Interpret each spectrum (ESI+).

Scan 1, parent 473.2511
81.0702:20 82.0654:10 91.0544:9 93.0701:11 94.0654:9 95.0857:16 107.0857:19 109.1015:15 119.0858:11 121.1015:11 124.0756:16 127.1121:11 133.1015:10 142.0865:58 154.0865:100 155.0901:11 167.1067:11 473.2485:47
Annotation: Fragments with one fitting formula: 154.0865 C8H12NO2+, 142.0865 C7H12NO2+, 127.1121 C8H15O+, 124.0756 C7H10NO+, 119.0858 C9H11+, 109.1015 C8H13+, 107.0857 C8H11+, 95.0857 C7H11+, 94.0654 C6H8N+, 93.0701 C7H9+, 91.0544 C7H7+, 82.0654 C5H8N+, 81.0702 C6H9+. No formula scored well. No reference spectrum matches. Eluted at 6.4 min.

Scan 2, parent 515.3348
55.0548:4[C4H7+] 57.0704:6[C4H9+] 67.0548:3[C5H7+] 69.0702:9[C5H9+] 71.0859:4[C5H11+] 81.0702:9[C6H9+] 83.0858:8[C6H11+] 89.0597:8 93.0703:3[C7H9+] 95.0856:11[C7H11+] 97.1012:8[C7H13+] 107.0855:7[C8H11+] 109.1015:4[C8H13+] 125.0960:6 133.1017:3 497.3258:30[C29H46NaO5+] 498.3264:3 515.3352:100[precursor]
Annotation: Tentative composition C29H48NaO6+. This ion alone may not settle the call. Estimated probability 0.69. Eluted at 6.3 min.

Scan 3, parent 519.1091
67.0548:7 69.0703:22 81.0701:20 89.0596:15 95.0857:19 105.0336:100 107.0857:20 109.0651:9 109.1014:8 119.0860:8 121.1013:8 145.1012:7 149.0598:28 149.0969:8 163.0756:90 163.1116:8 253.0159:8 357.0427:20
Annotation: Ranked ion formulas (unconfirmed): C19H23N2O15+ (score 0.50, explains 100%). If right, neutral C19H22N2O15, [M+H]+. Under C19H23N2O15+: fragments: 357.0427 C9H13N2O13+, 253.0159 C2H9N2O12+, 163.1116 C11H15O+, 163.0756 C10H11O2+, 149.0969 C10H13O+, 149.0598 C9H9O2+, 145.1012 C11H13+, 119.0860 C9H11+, 109.1014 C8H13+, 109.0651 C7H9O+, 107.0857 C8H11+, 105.0336 C7H5O+, 95.0857 C7H11+, 89.0596 C4H9O2+, 81.0701 C6H9+, 69.0703 C5H9+, 67.0548 C5H7+. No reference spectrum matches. Eluted at 6.4 min.

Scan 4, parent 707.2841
67.0547:8[C5H7+] 71.0858:8[C5H11+] 79.0545:8[C6H7+] 81.0702:10[C6H9+] 89.0599:11 97.1013:15[C7H13+] 105.0337:100[C7H5O+] 107.0857:11[C8H11+] 121.1013:8 125.0962:17 163.0758:35[C10H11O2+] 184.0737:11[C9H12O4+•] 189.1124:8[C9H17O4+] 197.0122:11 227.1277:20[C12H19O4+] 275.2010:11[C18H27O2+] 365.1366:54[C20H22NaO5+] 419.1786:7
Annotation: Tentative composition C40H44NaO10+. This ion alone may not settle the call. Estimated probability 0.67. Eluted at 6.4 min.

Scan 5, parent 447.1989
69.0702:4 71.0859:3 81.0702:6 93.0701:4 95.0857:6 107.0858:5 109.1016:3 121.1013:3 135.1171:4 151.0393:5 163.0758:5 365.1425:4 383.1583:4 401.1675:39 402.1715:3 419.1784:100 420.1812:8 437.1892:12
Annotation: Fragments with one fitting formula: 95.0857 C7H11+, 81.0702 C6H9+. No formula scored well. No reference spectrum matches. Eluted at 6.4 min.

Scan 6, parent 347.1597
67.0548:5[C5H7+] 79.0544:6[C6H7+] 81.0702:18[C6H9+] 93.0701:16[C7H9+] 95.0859:14[C7H11+] 105.0338:6[C7H5O+] 105.0700:14[C8H9+] 107.0856:7[C8H11+] 119.0855:6[C9H11+] 121.1013:11 133.1013:6 147.1167:10[C11H15+] 155.0683:16[C6H12NaO3+] 163.1125:6[C11H15O+] 235.0344:30[C6H13NaO6P+] 291.0974:55[C10H21NaO6P+] 330.2072:14 347.1585:100[precursor]
Annotation: Tentative composition C14H29NaO6P+. Estimated probability 0.69. Eluted at 6.3 min.
Candidates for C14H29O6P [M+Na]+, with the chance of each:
CCCCOC(=O)COP(=O)(OCCCC)OCCCC (in silico) 0.13
something else 0.87

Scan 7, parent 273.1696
55.0549:14[C4H7+] 57.0705:19[C4H9+] 67.0546:6[C5H7+] 83.0492:7[C5H7O+] 83.0857:6[C6H11+] 89.0599:71[C4H9O2+] 101.0962:17[C6H13O+] 107.0704:35[C4H11O3+] 111.0442:35[C6H7O2+] 121.1014:4 127.0756:5[C7H11O2+] 133.1012:5 145.1225:7[C8H17O2+] 155.0705:100[C8H11O3+] 156.0744:4 157.0862:13[C8H13O3+] 161.1329:4[C12H17+] 163.1332:42[C8H19O3+]
Annotation: Tentative composition C14H25O5+. Estimated probability 0.83. Eluted at 6.4 min.
Candidates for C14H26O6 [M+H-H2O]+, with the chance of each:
6-[2-(2-butoxyethoxy)ethoxy]-6-oxohexanoic acid, CCCCOCCOCCOC(=O)CCCCC(=O)O 0.14
something else 0.86

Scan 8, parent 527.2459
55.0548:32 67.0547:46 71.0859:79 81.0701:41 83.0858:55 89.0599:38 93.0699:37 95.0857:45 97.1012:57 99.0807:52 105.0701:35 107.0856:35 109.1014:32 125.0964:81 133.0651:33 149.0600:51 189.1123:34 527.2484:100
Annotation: Fragments with one fitting formula: 109.1014 C8H13+, 107.0856 C8H11+, 105.0701 C8H9+, 99.0807 C6H11O+, 97.1012 C7H13+, 95.0857 C7H11+, 93.0699 C7H9+, 89.0599 C4H9O2+, 83.0858 C6H11+, 81.0701 C6H9+, 71.0859 C5H11+, 67.0547 C5H7+, 55.0548 C4H7+. Possible markers: 89.0599 (polyethylene glycol unit). Ranked ion formulas (unconfirmed): C24H40NaO11+ (score 0.40, explains 100%). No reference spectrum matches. Eluted at 6.3 min.

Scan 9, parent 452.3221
55.0548:7[C4H7+] 57.0704:14[C4H9+ from *CCCC] 73.0652:4 83.0857:4[C6H11+] 89.0598:100[C4H9O2+] 101.0962:15[C6H13O+ from *CCOCCCC] 107.0704:21[C4H11O3+] 111.0442:16[C6H7O2+] 145.1225:64[C8H17O2+ from *CCOCCOCCCC] 155.0705:94[C8H11O3+] 157.0862:17[C8H13O3+] 163.1331:89[C8H19O3+ from *OCCOCCOCCCC] 173.0810:15[C8H13O4+] 217.1075:29[C10H17O5+] 255.1592:19 261.1333:9 273.1693:7 317.1961:37
Annotation: Likely Bis[2-(2-butoxyethoxy)ethyl] hexandioate, CCCCOCCOCCOC(=O)CCCCC(=O)OCCOCCOCCCC (C22H42O8, [M+NH4]+). Estimated probability 0.71. Eluted at 6.4 min.
Candidates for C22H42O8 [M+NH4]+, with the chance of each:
Bis[2-(2-butoxyethoxy)ethyl] hexandioate, CCCCOCCOCCOC(=O)CCCCC(=O)OCCOCCOCCCC 0.71
bis[2-(2-butoxyethoxy)ethyl] 2-propylpropanedioate, CCCCOCCOCCOC(=O)C(CCC)C(=O)OCCOCCOCCCC 0.03
something else 0.26

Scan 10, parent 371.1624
55.0548:8[C4H7+] 57.0705:18[C4H9+] 67.0547:10[C5H7+] 69.0701:7[C5H9+] 71.0859:9[C5H11+] 81.0702:12[C6H9+] 83.0857:10[C6H11+] 95.0856:15[C7H11+] 97.1013:18[C7H13+] 99.0805:6[C6H11O+] 107.0857:17[C8H11+] 109.1011:14[C8H13+] 121.1013:10 125.0963:17 135.1171:6[C10H15+] 147.1169:7[C11H15+] 189.1129:8[C9H17O4+] 371.1636:100[precursor]
Annotation: Tentative composition C20H28KO4+. Estimated probability 0.57. Eluted at 6.4 min.

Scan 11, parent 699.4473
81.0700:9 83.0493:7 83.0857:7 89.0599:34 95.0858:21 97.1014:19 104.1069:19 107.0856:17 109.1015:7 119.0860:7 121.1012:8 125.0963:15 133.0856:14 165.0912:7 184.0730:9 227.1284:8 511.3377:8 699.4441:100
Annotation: Fragments with one fitting formula: 119.0860 C9H11+, 109.1015 C8H13+, 107.0856 C8H11+, 104.1069 C5H14NO+, 97.1014 C7H13+, 95.0858 C7H11+, 89.0599 C4H9O2+, 83.0857 C6H11+, 83.0493 C5H7O+, 81.0700 C6H9+. Possible markers: 104.1069 (choline), 89.0599 (polyethylene glycol unit). No formula scored well. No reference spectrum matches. Eluted at 6.3 min.

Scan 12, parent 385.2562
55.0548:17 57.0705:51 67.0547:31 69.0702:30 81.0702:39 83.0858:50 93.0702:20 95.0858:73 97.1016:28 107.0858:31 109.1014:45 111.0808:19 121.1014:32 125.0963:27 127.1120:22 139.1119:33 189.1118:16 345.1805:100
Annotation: Fragments with one fitting formula: 139.1119 C9H15O+, 127.1120 C8H15O+, 111.0808 C7H11O+, 109.1014 C8H13+, 107.0858 C8H11+, 97.1016 C7H13+, 95.0858 C7H11+, 93.0702 C7H9+, 83.0858 C6H11+, 81.0702 C6H9+, 69.0702 C5H9+, 67.0547 C5H7+, 57.0705 C4H9+, 55.0548 C4H7+. No formula scored well. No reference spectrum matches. Eluted at 6.2 min.

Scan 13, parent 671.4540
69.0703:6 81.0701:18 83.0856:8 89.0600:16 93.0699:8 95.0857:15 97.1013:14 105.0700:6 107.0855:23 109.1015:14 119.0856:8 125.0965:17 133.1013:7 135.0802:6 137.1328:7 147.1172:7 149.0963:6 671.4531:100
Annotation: Fragments with one fitting formula: 149.0963 C10H13O+, 147.1172 C11H15+, 137.1328 C10H17+, 119.0856 C9H11+, 109.1015 C8H13+, 107.0855 C8H11+, 105.0700 C8H9+, 97.1013 C7H13+, 95.0857 C7H11+, 93.0699 C7H9+, 89.0600 C4H9O2+, 83.0856 C6H11+, 81.0701 C6H9+, 69.0703 C5H9+. Possible markers: 89.0600 (polyethylene glycol unit). Ranked ion formulas (unconfirmed): C40H63O8+ (score 0.19, explains 100%). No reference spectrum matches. Eluted at 6.2 min.

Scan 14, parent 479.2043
55.0549:4[C4H7+] 57.0704:3[C4H9+] 67.0546:8[C5H7+] 69.0703:4[C5H9+] 79.0544:3[C6H7+] 81.0701:10[C6H9+] 83.0858:6[C6H11+] 93.0700:4[C7H9+] 95.0855:9[C7H11+] 97.1013:10[C7H13+] 107.0857:5[C8H11+] 109.1013:4[C8H13+] 121.1012:4 125.0963:13 135.1168:3[C10H15+] 189.1129:6[C9H17O4+] 227.1279:3[C12H19O4+] 479.2046:100[precursor]
Annotation: Tentative composition C26H32NaO7+. This ion alone may not settle the call. Estimated probability 0.72. Eluted at 6.4 min.

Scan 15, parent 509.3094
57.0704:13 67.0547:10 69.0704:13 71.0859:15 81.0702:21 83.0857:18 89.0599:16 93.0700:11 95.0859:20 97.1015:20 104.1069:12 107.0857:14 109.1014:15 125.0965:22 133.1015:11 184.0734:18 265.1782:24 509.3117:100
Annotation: Fragments with one fitting formula: 109.1014 C8H13+, 107.0857 C8H11+, 104.1069 C5H14NO+, 97.1015 C7H13+, 95.0859 C7H11+, 93.0700 C7H9+, 89.0599 C4H9O2+, 83.0857 C6H11+, 81.0702 C6H9+, 71.0859 C5H11+, 69.0704 C5H9+, 67.0547 C5H7+, 57.0704 C4H9+. Possible markers: 104.1069 (choline), 89.0599 (polyethylene glycol unit). No formula scored well. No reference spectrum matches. Eluted at 6.3 min.

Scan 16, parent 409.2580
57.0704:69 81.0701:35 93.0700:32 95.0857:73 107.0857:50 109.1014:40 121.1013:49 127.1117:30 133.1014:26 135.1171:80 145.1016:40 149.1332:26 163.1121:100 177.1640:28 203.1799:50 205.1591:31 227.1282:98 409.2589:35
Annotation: Ranked ion formulas (unconfirmed): C23H37O6+ (score 0.87, explains 100%). Under C23H37O6+: peaks explained: 227.1282 C12H19O4+, 205.1591 C14H21O+, 203.1799 C15H23+, 177.1640 C13H21+, 163.1121 C11H15O+, 149.1332 C11H17+, 145.1016 C11H13+, 135.1171 C10H15+, 127.1117 C8H15O+, 109.1014 C8H13+, 107.0857 C8H11+, 95.0857 C7H11+, 93.0700 C7H9+, 81.0701 C6H9+, 57.0704 C4H9+. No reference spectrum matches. Eluted at 6.5 min.

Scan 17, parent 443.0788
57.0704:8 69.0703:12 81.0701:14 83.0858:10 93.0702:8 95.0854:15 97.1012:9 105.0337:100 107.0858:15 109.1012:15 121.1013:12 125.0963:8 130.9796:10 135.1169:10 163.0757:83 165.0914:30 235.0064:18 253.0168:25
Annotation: Fragments with one fitting formula: 165.0914 C10H13O2+, 135.1169 C10H15+, 109.1012 C8H13+, 107.0858 C8H11+, 97.1012 C7H13+, 95.0854 C7H11+, 93.0702 C7H9+, 83.0858 C6H11+, 81.0701 C6H9+, 69.0703 C5H9+, 57.0704 C4H9+. Ranked ion formulas (unconfirmed): C14H23N2O10S2+ (score 0.24, explains 97%). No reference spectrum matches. Eluted at 6.4 min.

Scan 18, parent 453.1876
57.0704:8[C4H9+] 89.0599:38 95.0855:9[C7H11+] 101.0963:6[C6H13O+] 107.0704:8[C4H11O3+] 107.0855:5[C8H11+] 109.1014:5[C8H13+] 111.0442:5[C6H7O2+] 145.1224:24[C8H17O2+] 155.0704:34[C8H11O3+] 157.0862:6[C8H13O3+] 163.1331:33[C8H19O3+] 173.0810:6[C8H13O4+] 187.1484:11[C14H19+] 217.1077:11[C10H17O5+] 255.1587:6[C14H23O4+] 317.1963:12 453.1891:100[precursor]
Annotation: Tentative composition C24H30NaO7+. This ion alone may not settle the call. Estimated probability 0.54. Eluted at 6.5 min.

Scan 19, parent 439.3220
67.0546:22[C5H7+] 69.0704:24[C5H9+] 81.0701:38[C6H9+] 83.0859:21[C6H11+] 93.0701:22[C7H9+] 95.0856:31[C7H11+] 97.1012:25[C7H13+] 107.0856:28[C8H11+] 109.1015:24[C8H13+] 125.0964:34 135.1170:19[C10H15+] 149.1327:18[C11H17+] 165.0914:100[C10H13O2+] 189.1125:17 203.1070:29[C13H15O2+] 205.1228:21[C13H17O2+] 217.1229:52[C14H17O2+] 439.3198:22[precursor]
Annotation: Tentative composition C29H43O3+. Estimated probability 0.63. Eluted at 6.3 min.

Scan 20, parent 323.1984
109.0051:3 137.0000:100[C3H6O4P+] 155.0106:15[C3H8O5P+] 193.0626:4[C7H14O4P+] 211.0733:20[C7H16O5P+] 267.1357:6[C11H24O5P+]
Annotation: Likely butyl 3-dibutoxyphosphorylpropanoate, CCCCOC(=O)CCP(=O)(OCCCC)OCCCC (C15H31O5P, [M+H]+). Likely class: Organic phosphonic acids and derivatives. Estimated probability 0.73. Eluted at 6.2 min.
Candidates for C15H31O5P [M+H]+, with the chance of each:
butyl 3-dibutoxyphosphorylpropanoate, CCCCOC(=O)CCP(=O)(OCCCC)OCCCC 0.73
something else 0.27

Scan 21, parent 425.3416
67.0546:7[C5H7+] 69.0703:13[C5H9+] 81.0702:21[C6H9+] 83.0857:8[C6H11+] 95.0856:26[C7H11+] 107.0858:11[C8H11+] 109.1015:19[C8H13+] 121.1017:11 123.1170:12[C9H15+] 133.1014:7 135.1169:9[C10H15+] 137.1327:10[C10H17+] 149.0969:8[C10H13O+] 161.1328:14[C12H17+] 165.0913:100[C10H13O2+] 187.1482:11[C14H19+] 205.1222:10[C13H17O2+] 322.3101:11
Annotation: [M+H]+ of C29H44O2; best candidate, uncertain: alpha-Tocotrienol, CC(C)=CCCC(C)=CCCC(C)=CCCC1(C)CCc2c(C)c(O)c(C)c(C)c2O1. Likely class: Prenol lipids. Estimated probability 0.64. Eluted at 6.4 min.
Candidates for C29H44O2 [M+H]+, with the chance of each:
alpha-Tocotrienol, CC(C)=CCCC(C)=CCCC(C)=CCCC1(C)CCc2c(C)c(O)c(C)c(C)c2O1 0.64
C=CC(=C(C)CCC=C(C)CCCC(C)C)C1(C)CCc2c(C)c(O)c(C)c(C)c2O1 0.03
something else 0.33

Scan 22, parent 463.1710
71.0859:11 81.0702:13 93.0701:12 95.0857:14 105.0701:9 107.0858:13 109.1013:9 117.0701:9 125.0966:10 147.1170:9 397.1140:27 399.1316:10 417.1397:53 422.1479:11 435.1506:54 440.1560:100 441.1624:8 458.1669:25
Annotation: Fragments with one fitting formula: 147.1170 C11H15+, 117.0701 C9H9+, 109.1013 C8H13+, 107.0858 C8H11+, 105.0701 C8H9+, 95.0857 C7H11+, 93.0701 C7H9+, 81.0702 C6H9+, 71.0859 C5H11+. No formula scored well. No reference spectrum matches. Eluted at 6.4 min.

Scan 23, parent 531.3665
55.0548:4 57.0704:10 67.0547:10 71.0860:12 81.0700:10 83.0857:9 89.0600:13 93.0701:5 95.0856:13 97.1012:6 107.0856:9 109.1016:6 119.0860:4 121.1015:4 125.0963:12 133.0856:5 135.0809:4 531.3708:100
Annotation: Fragments with one fitting formula: 135.0809 C9H11O+, 119.0860 C9H11+, 109.1016 C8H13+, 107.0856 C8H11+, 97.1012 C7H13+, 95.0856 C7H11+, 93.0701 C7H9+, 89.0600 C4H9O2+, 83.0857 C6H11+, 81.0700 C6H9+, 71.0860 C5H11+, 67.0547 C5H7+, 57.0704 C4H9+, 55.0548 C4H7+. Possible markers: 89.0600 (polyethylene glycol unit). No formula scored well. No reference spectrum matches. Eluted at 6.3 min.

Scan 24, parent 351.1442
57.0704:4[C4H9+] 67.0546:6[C5H7+] 79.0544:4 81.0701:8[C6H9+] 93.0698:6[C7H9+] 95.0493:5[C6H7O+] 95.0856:8[C7H11+] 105.0336:26[C7H5O+] 107.0856:5[C8H11+] 109.1015:6[C8H13+] 113.0598:100[C6H9O2+] 121.1011:4 133.1019:4 135.1172:4 149.0600:59[C9H9O2+] 151.1119:4 277.2170:5 333.2787:10
Annotation: Ion C18H23O7+, likely [M+H]+ of C18H22O7; structure open. Likely class: Benzene and substituted derivatives. Estimated probability 0.86. Eluted at 6.2 min.
Candidates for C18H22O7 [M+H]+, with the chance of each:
C=C(C)C(=O)OCCOC(=O)CCOCCOC(=O)c1ccccc1 (in silico) 0.11
C=C(C)C(=O)OCCOCCOCCOC(=O)C(=O)c1ccccc1 0.07
something else 0.82

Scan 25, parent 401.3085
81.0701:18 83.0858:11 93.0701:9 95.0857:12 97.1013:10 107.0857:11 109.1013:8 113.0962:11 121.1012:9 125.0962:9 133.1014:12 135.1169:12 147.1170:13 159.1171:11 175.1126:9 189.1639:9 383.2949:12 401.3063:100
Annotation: Ranked ion formulas (unconfirmed): C23H45O3S+ (score 0.65, explains 95%). Under C23H45O3S+: fragments: 189.1639 C14H21+, 175.1126 C12H15O+, 159.1171 C12H15+, 147.1170 C11H15+, 135.1169 C10H15+, 113.0962 C7H13O+, 109.1013 C8H13+, 107.0857 C8H11+, 97.1013 C7H13+, 95.0857 C7H11+, 93.0701 C7H9+, 83.0858 C6H11+, 81.0701 C6H9+. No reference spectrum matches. Eluted at 6.3 min.

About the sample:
Organism or sample type: Homo sapiens
MS platform: Q Exactive
Preparation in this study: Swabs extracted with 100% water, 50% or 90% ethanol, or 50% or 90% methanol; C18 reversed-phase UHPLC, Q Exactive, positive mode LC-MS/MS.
Swab type: S3
Method: C18 RP-UHPLC Q Exactive positive
Material: feces
Extract: 90% methanol
Dataset: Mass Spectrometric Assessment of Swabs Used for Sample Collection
Tags: Swab, metabolomics, GNPS, feces
Repository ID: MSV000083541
